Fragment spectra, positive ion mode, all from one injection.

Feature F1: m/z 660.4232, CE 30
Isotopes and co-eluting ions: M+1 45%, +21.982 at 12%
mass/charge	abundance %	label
660.4272	5	C34H63NO9P+ (precursor)
519.3665	2
307.8528	2
184.0732	100	C5H15NO4P+
89.0596	3
86.0963	4
ID: A weak lead: PS O-28:3, C34H62NO9P, [M+H]+. This scan alone may not settle the call. Estimated probability 0.67. RT 3.6 min.

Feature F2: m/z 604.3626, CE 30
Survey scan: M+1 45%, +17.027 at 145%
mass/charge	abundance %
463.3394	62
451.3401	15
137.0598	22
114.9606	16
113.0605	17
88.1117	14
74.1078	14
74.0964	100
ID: By mass alone: 137.0598 C8H9O2+, 88.1117 C5H14N+, 74.0964 C4H12N+. No formula scored well. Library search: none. RT 3.6 min.

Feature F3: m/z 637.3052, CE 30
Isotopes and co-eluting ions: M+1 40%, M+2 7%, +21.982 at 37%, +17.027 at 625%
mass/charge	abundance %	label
637.3051	18	C33H51O8P2+ (precursor)
582.2443	5
581.2427	100	C29H43O8P2+ (loss of C4H8)
525.1801	47	C25H35O8P2+ (loss of C8H16)
469.1182	8
393.0862	21	C15H23O8P2+
337.0237	16	C11H15O8P2+
239.0474	3
184.0731	6
147.1166	3
ID: Best ion formula, uncertain: C33H51O8P2+. Estimated probability 0.58. RT 3.6 min.
Ranked candidates for C33H50O8P2 [M+H]+: CC(C)(C)c1ccc(OP2(=O)OCC3(CO2)COP(=O)(Oc2ccc(C(C)(C)C)cc2C(C)(C)C)OC3)c(C(C)(C)C)c1 0.47 | none of these 0.53

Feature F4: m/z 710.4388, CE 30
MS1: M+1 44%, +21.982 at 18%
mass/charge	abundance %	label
710.4348	3	C38H65NO9P+ (precursor)
537.0347	3
527.3618	4
510.5113	2
184.0732	100	C5H15NO4P+
76.8715	3
ID: Likely the lipid PS O-32:6 (C38H64NO9P, [M+H]+). Estimated probability 0.72. RT 3.6 min.

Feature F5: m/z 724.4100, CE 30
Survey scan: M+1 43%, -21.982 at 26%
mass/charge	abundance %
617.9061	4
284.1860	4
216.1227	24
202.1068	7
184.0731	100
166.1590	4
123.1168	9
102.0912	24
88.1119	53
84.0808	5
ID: By mass alone: 123.1168 C9H15+, 102.0912 C5H12NO+, 88.1119 C5H14N+. No formula scored well. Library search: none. RT 3.6 min.

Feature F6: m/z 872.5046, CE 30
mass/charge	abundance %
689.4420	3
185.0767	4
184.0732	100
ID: Best ion formula, uncertain: C46H76NNaO11P+. Another ion of the same compound would help confirm this. Estimated probability 0.80. The spectrum may be mixed. RT 3.6 min.

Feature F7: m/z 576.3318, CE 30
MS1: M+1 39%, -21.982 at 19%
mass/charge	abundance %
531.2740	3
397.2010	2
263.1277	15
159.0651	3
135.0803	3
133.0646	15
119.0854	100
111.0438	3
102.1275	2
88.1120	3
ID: Candidate ion formulas, none certain: C35H46NO6+ (score 0.83, explains 97%). If C35H46NO6+: peaks explained: 263.1277 C15H19O4+, 133.0646 C9H9O+, 119.0854 C9H11+. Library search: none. RT 3.6 min.

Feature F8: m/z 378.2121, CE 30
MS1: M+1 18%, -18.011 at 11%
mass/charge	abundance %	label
152.1470	30
132.1311	31
115.0753	52	C6H11O2+
113.0590	34	C6H9O2+
99.0438	100	C5H7O2+
97.0644	46	C6H9O+
85.0648	35	C5H9O+
71.0492	39	C4H7O+
57.0334	75	C3H5O+
ID: Best ion formula, uncertain: C17H32NO8+. Estimated probability 0.59. RT 3.6 min.
Ranked candidates for C17H28O8 [M+NH4]+: C(OCC(COCC1CO1)(COCC1CO1)COCC1CO1)C1CO1 0.16 | none of these 0.84

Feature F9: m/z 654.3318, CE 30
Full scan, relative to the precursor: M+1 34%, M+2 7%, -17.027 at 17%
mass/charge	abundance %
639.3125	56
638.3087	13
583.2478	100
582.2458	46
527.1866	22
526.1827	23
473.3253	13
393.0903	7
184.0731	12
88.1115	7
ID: Best ion formula, uncertain: C33H54NO8P2+. This scan alone may not settle the call. RT 3.6 min.

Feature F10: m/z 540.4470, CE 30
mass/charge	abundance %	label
476.3186	18
335.2322	18
334.7275	37
285.1828	16
284.1851	16	C15H26NO4+
202.1071	40	C9H16NO4+
133.0859	24
123.1167	48	C9H15+
102.0912	100
89.0595	21
ID: Ion formula C28H62NO8+; adduct and structure open. Class: Organooxygen compounds. This scan alone may not settle the call. Estimated probability 0.97. The spectrum may be mixed. RT 3.6 min.

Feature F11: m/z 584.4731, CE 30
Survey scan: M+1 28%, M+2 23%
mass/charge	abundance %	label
237.8593	11
204.0770	13
177.1122	27	C8H17O4+
146.1887	12
133.0857	91	C6H13O3+
102.1270	13
102.0906	12
95.9097	11
89.0595	100	C4H9O2+
88.1120	18
ID: [M+NH4]+ of C30H62O9; a weak lead is CCCCCCCCCCCCCCOCCOCCOCCOCCOCCOCCOCCOCCO or something close to it. Class: Organooxygen compounds. Estimated probability 0.57. RT 3.6 min.
Ranked candidates for C30H62O9 [M+NH4]+: CCCCCCCCCCCCCCOCCOCCOCCOCCOCCOCCOCCOCCO 0.57 | none of these 0.43

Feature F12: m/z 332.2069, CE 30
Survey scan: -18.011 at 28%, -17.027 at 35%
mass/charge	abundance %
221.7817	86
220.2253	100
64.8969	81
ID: Best ion formula, uncertain: C16H30NO6+. This scan alone may not settle the call. RT 3.6 min.

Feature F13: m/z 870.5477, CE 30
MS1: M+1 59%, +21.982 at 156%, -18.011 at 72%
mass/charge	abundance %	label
185.0767	10
184.0732	100	C5H15NO4P+
125.0007	2
ID: Best ion formula, uncertain: C46H81NO12P+. Estimated probability 0.82. RT 3.6 min.
Ranked candidates for C46H81NO12P [M+H]+: CCCCCC(O)C=CC1C(=O)CC(O)C1CCCCCCC(=O)OCC(COP(=O)(O)OCC[N+](C)(C)C)OC(=O)CCCCCCCCc1oc(CCC)c(C)c1C 0.06 | CCCCCC(O)C=CC1C(=O)CC(O)C1CCCCCCC(=O)OC(COC(=O)CCCCCCCCc1oc(CCC)c(C)c1C)COP(=O)(O)OCC[N+](C)(C)C 0.06 | none of these 0.88

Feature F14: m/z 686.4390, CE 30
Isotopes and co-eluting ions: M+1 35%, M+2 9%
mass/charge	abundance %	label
686.4398	5	C36H65NO9P+ (precursor)
184.0732	100	C5H15NO4P+
86.0962	3
ID: Likely the lipid PS O-30:4 (C36H64NO9P, [M+H]+). Estimated probability 0.85. RT 3.6 min.

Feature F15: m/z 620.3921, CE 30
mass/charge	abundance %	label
620.3983	6	C31H59NO9P+ (precursor)
479.3398	3
334.7281	3
312.7150	2
202.1069	7	C9H16NO4+
184.0732	100	C5H15NO4P+
123.1165	6	C9H15+
102.0910	8	C5H12NO+
86.0963	3
84.0807	3
ID: Best ion formula, uncertain: C31H59NO9P+. The spectrum may be mixed. RT 3.6 min.

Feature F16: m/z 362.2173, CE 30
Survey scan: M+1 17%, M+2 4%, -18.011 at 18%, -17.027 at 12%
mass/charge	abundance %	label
227.8754	40
157.0854	54	C8H13O3+
151.8389	40
113.0600	45	C6H9O2+
99.0439	85	C5H7O2+
97.0646	100	C6H9O+
ID: Best ion formula, uncertain: C17H32NO7+. This scan alone may not settle the call. Estimated probability 0.85. RT 3.6 min.
Ranked candidates for C17H28O7 [M+NH4]+: [6-oxo-6-(2-prop-2-enoyloxyethoxy)hexyl] 6-hydroxyhexanoate, C=CC(=O)OCCOC(=O)CCCCCOC(=O)CCCCCO 0.25 | none of these 0.75

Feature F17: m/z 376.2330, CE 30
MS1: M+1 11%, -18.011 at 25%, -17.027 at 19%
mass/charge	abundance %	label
301.9796	63
99.0437	100	C5H7O2+
97.0645	97	C6H9O+
88.1120	80	C5H14N+
66.9289	61
ID: Best ion formula, uncertain: C18H34NO7+. Estimated probability 0.54. RT 3.6 min.

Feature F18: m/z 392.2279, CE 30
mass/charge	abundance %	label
329.8730	35
234.9935	41
149.0233	79	C8H5O3+
113.0595	68	C6H9O2+
111.0809	47	C7H11O+
101.8656	35
99.0438	40	C5H7O2+
97.0646	73	C6H9O+
88.1122	100	C5H14N+
50.9729	34
ID: Best ion formula, uncertain: C18H34NO8+. This scan alone may not settle the call. Estimated probability 0.78. The spectrum may be mixed. RT 3.6 min.

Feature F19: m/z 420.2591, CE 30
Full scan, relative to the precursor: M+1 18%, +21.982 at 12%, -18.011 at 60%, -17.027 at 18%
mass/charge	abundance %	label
171.1381	100	C10H19O2+
99.0435	30	C5H7O2+
97.0643	40	C6H9O+
59.0605	46
ID: Best ion formula, uncertain: C20H38NO8+. Another ion of the same compound would help confirm this. Estimated probability 0.73. RT 3.6 min.

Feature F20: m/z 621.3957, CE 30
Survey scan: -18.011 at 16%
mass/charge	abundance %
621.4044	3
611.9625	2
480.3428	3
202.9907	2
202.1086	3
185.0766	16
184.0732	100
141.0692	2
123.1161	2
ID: Best ion formula, uncertain: C31H59NO9P+. RT 3.6 min.

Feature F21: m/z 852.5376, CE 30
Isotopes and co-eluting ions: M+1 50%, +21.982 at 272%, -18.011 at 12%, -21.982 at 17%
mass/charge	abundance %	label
852.5316	5	C46H79NO11P+ (precursor)
185.0760	4
184.0731	100	C5H15NO4P+
ID: Best ion formula, uncertain: C46H79NO11P+. Class: Glycerophospholipids. Estimated probability 0.81. RT 3.6 min.

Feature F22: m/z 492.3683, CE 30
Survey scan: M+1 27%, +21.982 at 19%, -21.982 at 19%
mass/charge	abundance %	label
449.2547	8
363.1711	9
304.2339	7
303.2315	100	C20H31O2+ (loss of C9H19NO3)
207.2112	8	C15H27+
191.1064	6	C12H15O2+
95.0855	16	C7H11+
88.1119	5	C5H14N+
74.0963	5	C4H12N+
59.0603	6
ID: Best ion formula, uncertain: C29H50NO5+. Estimated probability 0.77. RT 3.6 min.

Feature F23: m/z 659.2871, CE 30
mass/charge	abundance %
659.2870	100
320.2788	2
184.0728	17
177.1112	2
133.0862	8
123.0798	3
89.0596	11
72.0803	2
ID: By mass alone: 123.0798 C8H11O+, 89.0596 C4H9O2+, 72.0803 C4H10N+. Commonly read as 89.0596 (polyethylene glycol unit), though other structures fit. No formula scored well. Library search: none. The spectrum may be mixed. RT 3.6 min.

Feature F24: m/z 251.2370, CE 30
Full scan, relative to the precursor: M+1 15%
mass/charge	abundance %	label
181.1591	58	C12H21O+ (loss of C5H10)
149.1314	43	C11H17+ (loss of C6H14O)
145.8740	45
125.0943	51
123.1158	54	C9H15+ (loss of C8H16O)
111.1168	100	C8H15+ (loss of C9H16O)
111.1044	42
83.0854	45	C6H11+ (loss of C11H20O)
83.0490	38	C5H7O+ (loss of C12H24)
69.0697	45	C5H9+ (loss of C12H22O)
ID: Best ion formula, uncertain: C17H31O+. Estimated probability 0.81. RT 3.6 min.
Ranked candidates for C17H30O [M+H]+: 3-methylcyclohexadec-5-en-1-one, CC1CC=CCCCCCCCCCCC(=O)C1 0.13 | 12-(2-Cyclopenten-1-yl)-2-dodecanone, CC(=O)CCCCCCCCCCC1C=CCC1 0.12 | 2-hept-6-enyl-3-[(E)-oct-2-enyl]oxirane, C=CCCCCCC1OC1CC=CCCCCC 0.07 | 2-(3,5-dimethylcyclohexyl)-4-propan-2-ylcyclohexan-1-one, CC1CC(C)CC(C2CC(C(C)C)CCC2=O)C1 0.06 | CCCC=CCC1OC1CC=CCCCCCC (in silico) 0.04 | none of these 0.58

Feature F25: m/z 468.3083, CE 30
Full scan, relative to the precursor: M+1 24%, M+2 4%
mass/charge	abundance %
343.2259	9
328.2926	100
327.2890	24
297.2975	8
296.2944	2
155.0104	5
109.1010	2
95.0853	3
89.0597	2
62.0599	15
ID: Ion formula C22H47NO7P+; adduct and structure open. RT 3.6 min.

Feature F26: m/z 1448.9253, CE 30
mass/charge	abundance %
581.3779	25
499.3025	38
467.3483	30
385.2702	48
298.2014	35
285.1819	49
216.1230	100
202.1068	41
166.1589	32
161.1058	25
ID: By mass alone: 166.1589 C11H20N+. No formula scored well. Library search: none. RT 3.6 min.

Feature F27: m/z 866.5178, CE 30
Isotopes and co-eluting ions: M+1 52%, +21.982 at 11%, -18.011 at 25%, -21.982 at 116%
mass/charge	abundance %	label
185.0771	3
184.0732	100	C5H15NO4P+
125.0000	3
ID: Best ion formula, uncertain: C46H77NO12P+. Estimated probability 0.62. RT 3.7 min.
Ranked candidates for C46H76NO12P [M+H]+: CCC=CCC(O)C=CC=CC=CC=CC(O)C(O)CCCC(=O)OCC(COP(=O)([O-])OCC[N+](C)(C)C)OC(=O)CCCCCCCCc1oc(CCC)c(C)c1C 0.22 | CCC=CCC(O)C=CC=CC=CC=CC(O)C(O)CCCC(=O)OC(COC(=O)CCCCCCCCc1oc(CCC)c(C)c1C)COP(=O)([O-])OCC[N+](C)(C)C 0.20 | none of these 0.58

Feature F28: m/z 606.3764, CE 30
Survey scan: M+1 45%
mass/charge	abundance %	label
447.3488	3
339.2904	8
218.7515	2
202.1065	2
184.0731	100	C5H15NO4P+
86.0963	4
ID: C30H57NO9P+; most likely C30H56NO9P as [M+H]+. No structure assigned. Class: Glycerophospholipids. Estimated probability 0.76. RT 3.7 min.

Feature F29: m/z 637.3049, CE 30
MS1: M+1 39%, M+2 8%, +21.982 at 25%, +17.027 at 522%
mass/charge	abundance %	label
637.3044	17	C33H51O8P2+ (precursor)
582.2456	5
581.2422	100	C29H43O8P2+ (loss of C4H8)
525.1797	44	C25H35O8P2+ (loss of C8H16)
469.1172	8	C21H27O8P2+ (loss of C12H24)
393.0859	19	C15H23O8P2+
337.0234	15	C11H15O8P2+
239.0465	3
147.1166	3
ID: Best ion formula, uncertain: C33H51O8P2+. Estimated probability 0.58. RT 3.7 min.
Ranked candidates for C33H50O8P2 [M+H]+: CC(C)(C)c1ccc(OP2(=O)OCC3(CO2)COP(=O)(Oc2ccc(C(C)(C)C)cc2C(C)(C)C)OC3)c(C(C)(C)C)c1 0.47 | none of these 0.53

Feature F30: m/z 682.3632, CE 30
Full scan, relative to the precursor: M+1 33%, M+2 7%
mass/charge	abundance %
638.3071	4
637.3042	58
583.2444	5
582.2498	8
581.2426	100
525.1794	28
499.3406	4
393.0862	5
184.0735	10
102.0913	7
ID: Precursor loses C2H7N to 637.3042. By mass alone: 102.0913 C5H12NO+. Candidate ion formulas, none certain: C44H48N3O4+ (score 0.16, explains 82%). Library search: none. RT 3.7 min.

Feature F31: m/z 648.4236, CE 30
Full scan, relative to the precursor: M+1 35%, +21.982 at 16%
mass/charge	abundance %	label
648.4224	3	C33H63NO9P+ (precursor)
507.3709	4
184.0732	100	C5H15NO4P+
102.0914	3
86.0963	3
ID: Best ion formula, uncertain: C33H63NO9P+. Class: Glycerophospholipids. This scan alone may not settle the call. Estimated probability 0.74. RT 3.7 min.

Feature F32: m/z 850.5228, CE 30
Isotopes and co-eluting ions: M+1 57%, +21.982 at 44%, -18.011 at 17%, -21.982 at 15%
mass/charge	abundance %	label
850.5237	4	C46H77NO11P+ (precursor)
184.0731	100	C5H15NO4P+
ID: Best ion formula, uncertain: C46H77NO11P+. Estimated probability 0.82. RT 3.7 min.

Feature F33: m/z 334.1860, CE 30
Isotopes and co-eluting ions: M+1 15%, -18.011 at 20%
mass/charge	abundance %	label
274.7277	24
149.0605	25
131.0716	23
115.0756	29	C6H11O2+
113.0599	60	C6H9O2+
101.0598	28	C5H9O2+
99.0440	30	C5H7O2+
97.0646	100	C6H9O+
96.0985	22
95.0855	26	C7H11+
ID: C15H28NO7+; most likely C15H24O7 as [M+NH4]+. No structure assigned. Estimated probability 0.76. RT 3.7 min.

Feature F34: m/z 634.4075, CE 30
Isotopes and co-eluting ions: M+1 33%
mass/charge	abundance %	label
634.4164	5
184.0732	100	C5H15NO4P+
170.0573	2
123.1161	3
88.1119	2
86.0965	3
ID: A weak lead: PC 24:2;O, C32H60NO9P, [M+H]+. Estimated probability 0.85. RT 3.7 min.

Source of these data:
Sample origin: Caenorhabditis elegans
Mass spectrometer: Thermo Orbitrap ID-X Tribrid
Run details: genotype: wild type; material: whole worms (day 1 adults); method: positive mode lipidomics, C18; medium: NGM plates with OP50, 51 mM NaCl; time: day 1 adult; sample source: C.Elegans tissue
Dataset: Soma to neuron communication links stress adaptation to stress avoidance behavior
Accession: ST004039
